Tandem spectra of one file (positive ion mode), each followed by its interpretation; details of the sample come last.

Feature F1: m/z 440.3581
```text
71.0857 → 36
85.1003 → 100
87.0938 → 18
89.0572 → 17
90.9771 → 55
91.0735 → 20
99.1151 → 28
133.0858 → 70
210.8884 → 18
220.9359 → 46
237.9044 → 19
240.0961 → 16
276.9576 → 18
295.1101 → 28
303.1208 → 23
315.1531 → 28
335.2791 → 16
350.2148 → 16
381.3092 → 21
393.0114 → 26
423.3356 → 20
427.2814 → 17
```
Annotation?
Ion C22H50NO7+, likely [M+NH4]+ of C22H46O7; structure open. Much of the strong signal is not assigned to this ion. RT 19.5 min.

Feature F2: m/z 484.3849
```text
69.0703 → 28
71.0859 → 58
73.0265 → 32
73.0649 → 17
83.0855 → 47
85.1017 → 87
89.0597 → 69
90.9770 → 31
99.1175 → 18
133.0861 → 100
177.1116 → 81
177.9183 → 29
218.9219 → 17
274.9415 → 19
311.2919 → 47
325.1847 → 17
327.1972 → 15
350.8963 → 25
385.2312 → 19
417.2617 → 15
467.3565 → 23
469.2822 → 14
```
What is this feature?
Ion C24H54NO8+, likely [M+NH4]+ of C24H50O8; structure open. RT 19.5 min.
Assigned peaks: 69.0703 C5H9+; 71.0859 C5H11+; 73.0649 C4H9O+; 83.0855 C6H11+; 85.1017 C6H13+; 89.0597 C4H9O2+; 99.1175 C7H15+; 133.0861 C6H13O3+; 177.1116 C8H17O4+; 467.3565 C24H51O8+ (NH3 lost)
Candidates for C24H50O8 [M+NH4]+, with the chance of each: CCCCCCCCCCOCCOCCOCCOCCOCCOCCOCCO 0.38; CCCCCCCCCCC(O)COCCOCCOCCOCCOCCOCCO 0.05; not listed 0.57

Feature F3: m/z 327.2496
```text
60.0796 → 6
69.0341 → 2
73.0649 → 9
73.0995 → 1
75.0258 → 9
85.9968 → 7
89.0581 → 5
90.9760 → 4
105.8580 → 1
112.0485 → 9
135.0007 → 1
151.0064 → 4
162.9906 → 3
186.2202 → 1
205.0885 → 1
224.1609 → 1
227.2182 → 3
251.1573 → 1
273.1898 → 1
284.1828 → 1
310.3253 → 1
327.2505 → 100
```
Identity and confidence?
Fragments with one fitting formula: 73.0649 C4H9O+, 69.0341 C4H5O+. No formula scored well. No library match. RT 19.7 min.

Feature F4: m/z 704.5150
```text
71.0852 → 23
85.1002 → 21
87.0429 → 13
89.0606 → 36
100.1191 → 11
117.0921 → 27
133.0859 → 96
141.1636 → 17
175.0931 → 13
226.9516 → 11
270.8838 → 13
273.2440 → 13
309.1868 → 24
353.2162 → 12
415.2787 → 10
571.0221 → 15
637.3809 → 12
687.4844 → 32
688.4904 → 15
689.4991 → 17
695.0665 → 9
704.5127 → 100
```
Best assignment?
Ion C34H74NO13+, likely [M+NH4]+ of C34H70O13; structure open. RT 19.8 min.
Assigned peaks: 71.0852 C5H11+; 85.1002 C6H13+; 89.0606 C4H9O2+; 133.0859 C6H13O3+; 141.1636 C10H21+; 273.2440 C19H31N+•; 353.2162 C16H33O8+; 687.4844 C34H71O13+ (NH3 lost); 704.5127 precursor
Candidates for C34H70O13 [M+NH4]+, with the chance of each: CCCCCCCCCCOCCOCCOCCOCCOCCOCCOCCOCCOCCOCCOCCOCCO 0.18; not listed 0.82

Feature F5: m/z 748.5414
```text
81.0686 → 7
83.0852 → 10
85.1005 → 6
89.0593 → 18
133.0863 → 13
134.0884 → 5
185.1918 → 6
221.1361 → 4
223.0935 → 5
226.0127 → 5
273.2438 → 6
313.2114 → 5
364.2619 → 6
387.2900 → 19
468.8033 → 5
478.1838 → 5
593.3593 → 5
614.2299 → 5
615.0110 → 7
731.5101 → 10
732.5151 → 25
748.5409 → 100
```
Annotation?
Tentative composition C36H78NO14+. RT 19.8 min.

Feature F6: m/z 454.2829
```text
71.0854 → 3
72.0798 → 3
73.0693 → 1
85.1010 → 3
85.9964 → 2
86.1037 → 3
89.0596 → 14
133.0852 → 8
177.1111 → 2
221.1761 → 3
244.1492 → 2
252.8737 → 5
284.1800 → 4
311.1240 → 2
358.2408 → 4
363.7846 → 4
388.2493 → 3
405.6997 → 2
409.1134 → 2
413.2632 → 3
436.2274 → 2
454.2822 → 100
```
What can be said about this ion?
Fragments with one fitting formula: 89.0596 C4H9O2+, 85.1010 C6H13+, 72.0798 C4H10N+, 71.0854 C5H11+. No formula scored well. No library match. RT 19.8 min.

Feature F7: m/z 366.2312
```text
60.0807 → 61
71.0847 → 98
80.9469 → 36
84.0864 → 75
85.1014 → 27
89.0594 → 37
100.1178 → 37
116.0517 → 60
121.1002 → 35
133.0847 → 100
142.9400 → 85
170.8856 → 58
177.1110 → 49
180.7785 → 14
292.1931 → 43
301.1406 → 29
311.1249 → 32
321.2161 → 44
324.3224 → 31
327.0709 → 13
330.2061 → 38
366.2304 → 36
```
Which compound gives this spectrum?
Fragments with one fitting formula: 121.1002 C9H13+, 89.0594 C4H9O2+, 85.1014 C6H13+, 71.0847 C5H11+, 60.0807 C3H10N+. No formula scored well. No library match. RT 19.9 min.

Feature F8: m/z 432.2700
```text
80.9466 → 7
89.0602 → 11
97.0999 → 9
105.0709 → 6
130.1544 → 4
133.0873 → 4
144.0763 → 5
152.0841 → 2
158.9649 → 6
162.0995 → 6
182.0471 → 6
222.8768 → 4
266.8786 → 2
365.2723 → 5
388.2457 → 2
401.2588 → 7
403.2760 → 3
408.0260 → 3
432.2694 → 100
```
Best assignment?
Fragments with one fitting formula: 144.0763 C5H10N3O2+, 89.0602 C4H9O2+. No formula scored well. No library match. RT 20.0 min.

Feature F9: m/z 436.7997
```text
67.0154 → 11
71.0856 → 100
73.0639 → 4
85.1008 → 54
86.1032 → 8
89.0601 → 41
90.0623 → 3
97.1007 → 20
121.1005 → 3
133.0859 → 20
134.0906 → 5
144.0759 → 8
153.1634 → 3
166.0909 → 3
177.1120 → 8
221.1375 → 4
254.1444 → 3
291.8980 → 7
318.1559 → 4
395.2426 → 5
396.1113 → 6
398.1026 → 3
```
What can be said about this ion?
Fragments with one fitting formula: 144.0759 C5H10N3O2+, 133.0859 C6H13O3+, 97.1007 C7H13+, 89.0601 C4H9O2+, 85.1008 C6H13+, 71.0856 C5H11+. No formula scored well. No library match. RT 20.1 min.

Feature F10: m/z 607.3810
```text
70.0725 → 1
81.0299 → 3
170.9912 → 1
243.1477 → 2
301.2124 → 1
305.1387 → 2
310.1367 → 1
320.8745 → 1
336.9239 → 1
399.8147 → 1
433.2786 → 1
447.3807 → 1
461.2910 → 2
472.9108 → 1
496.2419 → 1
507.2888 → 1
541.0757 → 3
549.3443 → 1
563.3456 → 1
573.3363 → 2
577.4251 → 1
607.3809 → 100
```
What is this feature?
Tentative composition C29H60KO10+. Another ion of the same compound would help confirm this. RT 20.2 min.

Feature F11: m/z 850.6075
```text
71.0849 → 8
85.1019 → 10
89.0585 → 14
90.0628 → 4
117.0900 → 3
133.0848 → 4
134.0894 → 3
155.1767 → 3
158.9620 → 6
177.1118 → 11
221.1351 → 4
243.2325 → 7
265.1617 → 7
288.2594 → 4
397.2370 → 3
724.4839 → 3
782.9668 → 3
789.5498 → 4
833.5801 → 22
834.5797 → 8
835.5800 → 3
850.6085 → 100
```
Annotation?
Tentative composition C41H88NO16+. A better scan would help confirm this. RT 20.2 min.
Assigned peaks: 71.0849 C5H11+; 85.1019 C6H13+; 117.0900 C6H13O2+; 133.0848 C6H13O3+; 177.1118 C8H17O4+; 243.2325 C15H31O2+; 397.2370 C25H33O4+; 833.5801 C41H85O16+ (NH3 lost); 834.5797 C40H84NO16+ (CH4 lost); 850.6085 precursor

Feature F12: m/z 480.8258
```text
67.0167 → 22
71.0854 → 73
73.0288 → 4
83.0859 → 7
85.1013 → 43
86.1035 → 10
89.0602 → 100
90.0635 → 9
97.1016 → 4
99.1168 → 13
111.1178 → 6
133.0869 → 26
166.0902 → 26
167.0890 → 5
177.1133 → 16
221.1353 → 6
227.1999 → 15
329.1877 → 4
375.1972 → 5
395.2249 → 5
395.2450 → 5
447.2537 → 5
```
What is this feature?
Fragments with one fitting formula: 99.1168 C7H15+, 89.0602 C4H9O2+, 85.1013 C6H13+, 83.0859 C6H11+, 71.0854 C5H11+. No formula scored well. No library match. RT 20.2 min.

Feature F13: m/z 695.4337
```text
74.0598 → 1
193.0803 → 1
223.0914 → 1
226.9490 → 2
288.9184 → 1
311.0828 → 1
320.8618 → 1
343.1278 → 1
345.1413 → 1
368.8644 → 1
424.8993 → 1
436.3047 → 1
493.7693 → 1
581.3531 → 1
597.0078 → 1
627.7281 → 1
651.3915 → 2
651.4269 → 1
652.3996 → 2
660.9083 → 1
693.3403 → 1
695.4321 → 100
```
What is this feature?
Tentative composition C33H68KO12+. Another ion of the same compound would help confirm this. RT 20.2 min.

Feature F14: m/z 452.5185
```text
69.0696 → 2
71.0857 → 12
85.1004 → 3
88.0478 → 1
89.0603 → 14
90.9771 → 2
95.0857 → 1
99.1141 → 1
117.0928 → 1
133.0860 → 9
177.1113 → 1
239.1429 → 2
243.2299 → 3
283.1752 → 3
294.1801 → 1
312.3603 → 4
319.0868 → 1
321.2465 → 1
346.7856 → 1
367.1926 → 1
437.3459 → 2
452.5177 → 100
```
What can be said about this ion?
Tentative composition C31H66N+. RT 20.2 min.

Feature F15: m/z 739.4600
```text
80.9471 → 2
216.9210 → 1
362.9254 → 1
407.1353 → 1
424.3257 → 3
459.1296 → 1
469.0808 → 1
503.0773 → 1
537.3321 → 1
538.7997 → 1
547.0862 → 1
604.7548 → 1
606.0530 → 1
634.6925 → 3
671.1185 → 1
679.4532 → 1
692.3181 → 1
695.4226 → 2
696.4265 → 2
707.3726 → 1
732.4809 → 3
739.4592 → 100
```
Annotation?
Tentative composition C35H72KO13+. Another ion of the same compound would help confirm this. RT 20.3 min.

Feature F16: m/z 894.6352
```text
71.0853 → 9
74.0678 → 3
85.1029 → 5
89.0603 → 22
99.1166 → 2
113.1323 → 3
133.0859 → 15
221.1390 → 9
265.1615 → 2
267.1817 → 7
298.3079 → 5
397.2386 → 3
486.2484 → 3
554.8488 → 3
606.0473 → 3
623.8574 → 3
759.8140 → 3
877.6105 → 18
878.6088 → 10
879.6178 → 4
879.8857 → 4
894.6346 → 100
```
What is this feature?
Tentative composition C43H92NO17+. RT 20.3 min.
Assigned peaks: 71.0853 C5H11+; 89.0603 C4H9O2+; 99.1166 C7H15+; 113.1323 C8H17+; 133.0859 C6H13O3+; 221.1390 C10H21O5+; 267.1817 C15H25NO3+•; 397.2386 C25H33O4+; 877.6105 C43H89O17+ (NH3 lost); 878.6088 C42H88NO17+ (CH4 lost); 894.6346 precursor

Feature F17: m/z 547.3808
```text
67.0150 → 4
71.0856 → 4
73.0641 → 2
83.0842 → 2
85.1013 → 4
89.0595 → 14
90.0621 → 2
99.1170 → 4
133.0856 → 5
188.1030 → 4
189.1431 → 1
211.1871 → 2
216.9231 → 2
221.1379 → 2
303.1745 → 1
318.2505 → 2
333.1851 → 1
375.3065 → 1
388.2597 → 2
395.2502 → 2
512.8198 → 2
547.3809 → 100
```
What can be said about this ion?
Ion C27H56NaO9+, likely [M+Na]+ of C27H56O9; structure open. Another ion of the same compound would help confirm this. RT 20.4 min.
Assigned peaks: 67.0150 C2H4NaO+; 71.0856 C5H11+; 73.0641 C4H9O+; 85.1013 C6H13+; 89.0595 C4H9O2+; 99.1170 C7H15+; 133.0856 C6H13O3+; 221.1379 C10H21O5+; 547.3809 precursor

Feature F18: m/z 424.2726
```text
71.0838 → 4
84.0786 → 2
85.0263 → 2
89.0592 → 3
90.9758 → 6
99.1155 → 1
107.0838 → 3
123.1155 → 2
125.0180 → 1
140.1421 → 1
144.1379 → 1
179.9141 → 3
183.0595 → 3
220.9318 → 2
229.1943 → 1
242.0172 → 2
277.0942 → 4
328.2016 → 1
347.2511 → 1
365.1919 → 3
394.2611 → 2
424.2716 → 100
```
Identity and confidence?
Neutral losses: CH2O to 394.2611. Fragments with one fitting formula: 89.0592 C4H9O2+. No formula scored well. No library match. RT 20.5 min.

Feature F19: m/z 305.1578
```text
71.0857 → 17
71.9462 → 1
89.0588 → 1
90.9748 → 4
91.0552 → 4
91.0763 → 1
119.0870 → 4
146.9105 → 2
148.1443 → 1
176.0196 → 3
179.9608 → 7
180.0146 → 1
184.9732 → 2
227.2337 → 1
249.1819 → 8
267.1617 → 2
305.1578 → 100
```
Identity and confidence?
Fragments with one fitting formula: 148.1443 C6H18N3O+, 89.0588 C4H9O2+, 71.0857 C5H11+. No formula scored well. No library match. RT 20.6 min.

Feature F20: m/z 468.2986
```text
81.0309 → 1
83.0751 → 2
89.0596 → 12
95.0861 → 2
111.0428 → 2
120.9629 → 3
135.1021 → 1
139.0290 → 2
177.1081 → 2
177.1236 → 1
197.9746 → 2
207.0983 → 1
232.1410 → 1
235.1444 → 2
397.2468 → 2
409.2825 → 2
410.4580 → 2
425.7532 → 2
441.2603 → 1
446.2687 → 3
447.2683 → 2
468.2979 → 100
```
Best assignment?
Fragments with one fitting formula: 135.1021 C6H15O3+, 95.0861 C7H11+, 89.0596 C4H9O2+. No formula scored well. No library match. RT 20.6 min.

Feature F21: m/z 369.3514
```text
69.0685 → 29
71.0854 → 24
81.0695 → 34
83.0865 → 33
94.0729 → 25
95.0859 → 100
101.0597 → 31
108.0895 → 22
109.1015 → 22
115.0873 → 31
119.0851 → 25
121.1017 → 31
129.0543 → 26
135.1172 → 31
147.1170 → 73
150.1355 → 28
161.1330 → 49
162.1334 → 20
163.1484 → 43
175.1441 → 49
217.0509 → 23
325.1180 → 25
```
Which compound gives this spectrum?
The ion is C27H45+. RT 20.7 min.

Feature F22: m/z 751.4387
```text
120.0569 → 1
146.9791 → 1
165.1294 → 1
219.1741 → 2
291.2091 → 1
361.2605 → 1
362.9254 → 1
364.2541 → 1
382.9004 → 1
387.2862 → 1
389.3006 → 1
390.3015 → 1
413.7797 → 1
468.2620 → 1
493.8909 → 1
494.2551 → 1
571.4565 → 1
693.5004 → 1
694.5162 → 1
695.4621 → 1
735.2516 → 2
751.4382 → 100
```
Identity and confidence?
Tentative composition C42H64NaO10+. A better scan would help confirm this. RT 20.7 min.

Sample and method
Source: Homo sapiens
Instrument: 6540 Q-TOF LC/MS
Sample metadata: treatment: IL-12/IL-18 cytokines; time: 16 h; material: MAIT cells (CD161+ TCR Va7.2+), intracellular extract
Dataset: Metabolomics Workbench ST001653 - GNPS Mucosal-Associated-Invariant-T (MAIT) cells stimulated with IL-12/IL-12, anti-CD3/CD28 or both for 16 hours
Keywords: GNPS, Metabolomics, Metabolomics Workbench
